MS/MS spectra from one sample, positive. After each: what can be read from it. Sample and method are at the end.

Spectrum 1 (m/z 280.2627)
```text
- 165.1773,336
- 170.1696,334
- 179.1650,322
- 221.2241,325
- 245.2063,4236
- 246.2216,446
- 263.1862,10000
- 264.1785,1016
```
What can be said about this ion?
Ion formula C18H34NO+; adduct and structure open. A better scan would help confirm this. Some main peaks are unassigned, so the spectrum may be mixed. Retention 5.9 min.

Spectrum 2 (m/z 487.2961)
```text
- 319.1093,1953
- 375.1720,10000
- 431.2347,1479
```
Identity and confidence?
Tentatively CC(C)(C)c1cc2c(c(C(C)(C)C)c1)OP(=O)(O)Oc1c(cc(C(C)(C)C)cc1C(C)(C)C)C2 (C29H43O4P, [M+H]+). Estimated probability 0.53. Retention 5.9 min.
Ranked candidates for C29H43O4P [M+H]+: 0.53 CC(C)(C)c1cc2c(c(C(C)(C)C)c1)OP(=O)(O)Oc1c(cc(C(C)(C)C)cc1C(C)(C)C)C2; 0.04 CC(C)(C)c1ccc2c(C(C)(C)C)c1Cc1c(C(C)(C)C)ccc(c1C(C)(C)C)OP(=O)(O)O2; 0.04 COP1(=O)Oc2c(cc(C(C)(C)C)cc2C(C)(C)C)-c2cc(C(C)(C)C)cc(C(C)(C)C)c2O1; 0.04 CC(C)(C)c1cc2c(c(C(C)(C)C)c1)Cc1c(cc(C(C)(C)C)cc1C(C)(C)C)OP(=O)(O)O2; 0.35 none of these
Peaks: m/z 319.1093 C17H20O4P+; m/z 375.1720 C21H28O4P+; m/z 431.2347 C25H36O4P+

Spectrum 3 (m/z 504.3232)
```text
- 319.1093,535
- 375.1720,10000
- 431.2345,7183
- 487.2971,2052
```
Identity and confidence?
Best ion formula, uncertain: C29H47NO4P+. Estimated probability 0.59. Retention 5.9 min.
Ranked candidates for C29H43O4P [M+NH4]+: 0.47 CC(C)(C)c1cc2c(c(C(C)(C)C)c1)OP(=O)(O)Oc1c(cc(C(C)(C)C)cc1C(C)(C)C)C2; 0.53 none of these
Peaks: m/z 319.1093 C17H20O4P+; m/z 375.1720 C21H28O4P+; m/z 431.2345 C25H36O4P+; m/z 487.2971 C29H44O4P+

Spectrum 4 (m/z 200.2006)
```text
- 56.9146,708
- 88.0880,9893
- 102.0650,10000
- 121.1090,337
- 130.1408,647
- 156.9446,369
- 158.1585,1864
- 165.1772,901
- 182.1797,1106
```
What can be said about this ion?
Best ion formula, uncertain: C12H26NO+. Some main peaks are unassigned, so the spectrum may be mixed. Retention 6.0 min.

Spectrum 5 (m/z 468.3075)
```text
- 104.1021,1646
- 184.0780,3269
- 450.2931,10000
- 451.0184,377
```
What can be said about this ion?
Ion formula C22H47NO7P+; adduct and structure open. Retention 6.1 min.

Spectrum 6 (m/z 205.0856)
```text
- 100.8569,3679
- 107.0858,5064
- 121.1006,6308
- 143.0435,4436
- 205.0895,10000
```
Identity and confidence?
Best ion formula, uncertain: C12H13O3+. Estimated probability 0.84. Retention 6.2 min.
Peaks: m/z 107.0858 C8H11+; m/z 121.1006 C9H13+

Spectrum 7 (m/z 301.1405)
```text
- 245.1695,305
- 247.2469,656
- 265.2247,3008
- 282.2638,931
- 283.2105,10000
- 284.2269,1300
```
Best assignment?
Best ion formula, uncertain: C16H22NaO4+. Another ion of the same compound would help confirm this. Retention 6.4 min.

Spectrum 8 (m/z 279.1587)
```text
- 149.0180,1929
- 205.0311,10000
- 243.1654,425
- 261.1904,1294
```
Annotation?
Best ion formula, uncertain: C16H23O4+. The call may need more than this one scan. Some main peaks are unassigned, so the spectrum may be mixed. Retention 6.5 min.

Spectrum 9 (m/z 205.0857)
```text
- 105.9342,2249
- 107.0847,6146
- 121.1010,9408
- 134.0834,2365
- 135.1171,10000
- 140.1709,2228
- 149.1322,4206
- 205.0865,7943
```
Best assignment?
Formula: undetermined. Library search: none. Retention 6.6 min.

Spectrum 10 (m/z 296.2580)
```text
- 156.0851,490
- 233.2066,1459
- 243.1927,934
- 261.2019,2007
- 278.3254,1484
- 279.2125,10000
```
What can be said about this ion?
Ion formula C18H34NO2+; adduct and structure open. A better scan would help confirm this. Some main peaks are unassigned, so the spectrum may be mixed. Retention 6.6 min.

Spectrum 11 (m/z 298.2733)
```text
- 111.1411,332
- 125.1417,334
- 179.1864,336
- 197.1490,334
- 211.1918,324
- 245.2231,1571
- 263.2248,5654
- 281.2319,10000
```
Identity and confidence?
Best ion formula, uncertain: C18H36NO2+. A better scan would help confirm this. Some main peaks are unassigned, so the spectrum may be mixed. Retention 6.6 min.

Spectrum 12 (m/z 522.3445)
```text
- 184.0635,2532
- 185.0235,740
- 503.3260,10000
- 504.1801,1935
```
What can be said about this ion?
Best ion formula, uncertain: C26H51NO7P+. What was isolated is the M+2 isotope of that ion. Retention 6.8 min.

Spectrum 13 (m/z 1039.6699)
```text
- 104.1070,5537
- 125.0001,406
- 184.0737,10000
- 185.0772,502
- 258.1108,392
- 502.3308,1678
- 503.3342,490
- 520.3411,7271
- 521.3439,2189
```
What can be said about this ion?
Best ion formula, uncertain: C52H101N2O14P2+. Estimated probability 0.84. Retention 6.8 min.
Peaks: m/z 104.1070 C5H14NO+; m/z 125.0001 C2H6O4P+; m/z 184.0737 C5H15NO4P+

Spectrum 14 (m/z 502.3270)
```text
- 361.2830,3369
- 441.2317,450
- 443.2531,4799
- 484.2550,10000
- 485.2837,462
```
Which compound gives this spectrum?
Best ion formula, uncertain: C26H49NO6P+. A better scan would help confirm this. Retention 6.8 min.

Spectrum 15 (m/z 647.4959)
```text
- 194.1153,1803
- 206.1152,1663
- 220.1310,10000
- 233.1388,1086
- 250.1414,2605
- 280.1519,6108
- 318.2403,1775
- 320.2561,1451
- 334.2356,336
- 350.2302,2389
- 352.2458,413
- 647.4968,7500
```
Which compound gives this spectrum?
C36H68N2NaO6+; most likely C36H68N2O6 as [M+Na]+. No structure assigned. Estimated probability 0.76. Retention 6.9 min.
Peaks: m/z 194.1153 C9H17NNaO2+; m/z 206.1152 C10H17NNaO2+; m/z 220.1310 C11H19NNaO2+; m/z 233.1388 C11H21O5+; m/z 250.1414 C12H21NNaO3+; m/z 280.1519 C13H23NNaO4+; m/z 318.2403 C18H33NNaO2+; m/z 320.2561 C18H35NNaO2+; m/z 350.2302 C18H33NNaO4+; m/z 352.2458 C18H35NNaO4+; m/z 647.4968 C36H68N2NaO6+ precursor

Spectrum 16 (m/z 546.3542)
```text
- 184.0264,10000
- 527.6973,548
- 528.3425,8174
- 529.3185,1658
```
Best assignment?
Best ion formula, uncertain: C28H53NO7P+. A better scan would help confirm this. Some main peaks are unassigned, so the spectrum may be mixed. Retention 7.0 min.

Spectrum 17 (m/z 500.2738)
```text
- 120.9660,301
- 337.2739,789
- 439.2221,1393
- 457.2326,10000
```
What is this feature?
Tentatively the lipid LPE 18:2 (C23H44NO7P, [M+Na]+). Estimated probability 0.53. Retention 7.0 min.
Peaks: m/z 337.2739 C21H37O3+; m/z 439.2221 C21H37NaO6P+; m/z 457.2326 C21H39NaO7P+

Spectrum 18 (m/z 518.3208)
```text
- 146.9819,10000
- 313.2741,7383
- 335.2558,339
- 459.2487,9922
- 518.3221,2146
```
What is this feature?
Tentatively the lipid LPC 16:0 (C24H50NO7P, [M+Na]+). Estimated probability 0.64. Retention 7.1 min.
Peaks: m/z 146.9819 C2H5NaO4P+; m/z 313.2741 C19H37O3+; m/z 459.2487 C21H41NaO7P+; m/z 518.3221 C24H50NNaO7P+ precursor

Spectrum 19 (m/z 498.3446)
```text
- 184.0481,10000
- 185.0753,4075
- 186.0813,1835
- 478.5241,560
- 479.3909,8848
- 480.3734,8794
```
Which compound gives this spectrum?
Best ion formula, uncertain: C24H51NO7P+. What was isolated is the M+2 isotope of that ion. Retention 7.2 min.

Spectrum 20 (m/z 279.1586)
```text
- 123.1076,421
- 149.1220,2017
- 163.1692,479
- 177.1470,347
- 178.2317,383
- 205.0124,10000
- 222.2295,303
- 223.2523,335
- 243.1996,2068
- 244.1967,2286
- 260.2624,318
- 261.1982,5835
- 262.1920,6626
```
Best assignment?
Ion formula C16H23O4+; adduct and structure open. A better scan would help confirm this. Some main peaks are unassigned, so the spectrum may be mixed. Retention 7.3 min.

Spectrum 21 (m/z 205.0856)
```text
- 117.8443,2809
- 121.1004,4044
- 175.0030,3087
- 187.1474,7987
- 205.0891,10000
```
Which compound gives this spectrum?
Best ion formula, uncertain: C12H13O3+. A better scan would help confirm this. Retention 7.3 min.

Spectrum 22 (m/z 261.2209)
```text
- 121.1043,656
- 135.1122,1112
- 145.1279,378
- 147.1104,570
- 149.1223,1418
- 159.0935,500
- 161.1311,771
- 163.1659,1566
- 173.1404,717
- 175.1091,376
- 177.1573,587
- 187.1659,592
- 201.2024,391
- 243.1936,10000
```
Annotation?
Ion formula C18H29O+; adduct and structure open. Another ion of the same compound would help confirm this. Some main peaks are unassigned, so the spectrum may be mixed. Retention 7.3 min.

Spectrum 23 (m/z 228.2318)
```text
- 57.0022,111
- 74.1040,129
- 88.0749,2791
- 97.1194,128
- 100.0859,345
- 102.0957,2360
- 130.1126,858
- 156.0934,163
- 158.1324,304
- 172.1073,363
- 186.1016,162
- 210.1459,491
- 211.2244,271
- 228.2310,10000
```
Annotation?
Best ion formula, uncertain: C14H30NO+. Retention 7.4 min.

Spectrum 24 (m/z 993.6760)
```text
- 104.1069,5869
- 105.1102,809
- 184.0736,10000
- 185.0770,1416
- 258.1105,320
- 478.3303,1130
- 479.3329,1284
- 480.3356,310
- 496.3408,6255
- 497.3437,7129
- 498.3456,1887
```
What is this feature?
Best ion formula, uncertain: C48H101N2O14P2+. What was isolated is the M+2 isotope of that ion. Estimated probability 0.81. Retention 7.5 min.

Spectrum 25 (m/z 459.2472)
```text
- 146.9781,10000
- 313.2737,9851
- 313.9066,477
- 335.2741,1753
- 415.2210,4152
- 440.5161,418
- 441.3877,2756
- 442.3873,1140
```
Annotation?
Best ion formula, uncertain: C21H41NaO7P+. Another ion of the same compound would help confirm this. Retention 7.5 min.

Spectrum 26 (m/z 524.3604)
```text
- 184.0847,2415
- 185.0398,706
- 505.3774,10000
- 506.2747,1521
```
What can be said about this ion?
Best ion formula, uncertain: C26H53NO7P+. What was isolated is the M+2 isotope of that ion. Retention 7.6 min.

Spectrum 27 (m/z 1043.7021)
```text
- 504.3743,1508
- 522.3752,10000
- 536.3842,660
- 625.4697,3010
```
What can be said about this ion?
Ion formula C52H105N2O14P2+; adduct and structure open. A better scan would help confirm this. Some main peaks are unassigned, so the spectrum may be mixed. Retention 7.7 min.

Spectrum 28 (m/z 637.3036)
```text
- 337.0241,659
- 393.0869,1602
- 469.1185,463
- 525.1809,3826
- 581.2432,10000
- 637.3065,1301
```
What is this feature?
Losses from the precursor: C4H8 to 581.2432. Tentative formulas, best first: C33H51O8P2+, score 0.27. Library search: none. Retention 7.9 min.

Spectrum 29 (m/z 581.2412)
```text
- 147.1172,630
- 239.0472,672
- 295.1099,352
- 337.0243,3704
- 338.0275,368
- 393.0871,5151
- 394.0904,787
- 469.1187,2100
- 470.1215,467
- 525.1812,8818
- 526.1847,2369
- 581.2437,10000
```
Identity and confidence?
Losses from the precursor: C4H8 to 525.1812. Fragments with one fitting formula: 147.1172 C11H15+. Formula: undetermined. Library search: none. Retention 7.9 min.

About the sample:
Organism: Homo sapiens
Preparation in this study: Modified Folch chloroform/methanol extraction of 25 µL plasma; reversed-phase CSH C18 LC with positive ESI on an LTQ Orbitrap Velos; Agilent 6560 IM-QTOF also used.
Extract: modified Folch chloroform/methanol
Method: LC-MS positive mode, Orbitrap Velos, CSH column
Material: plasma
Data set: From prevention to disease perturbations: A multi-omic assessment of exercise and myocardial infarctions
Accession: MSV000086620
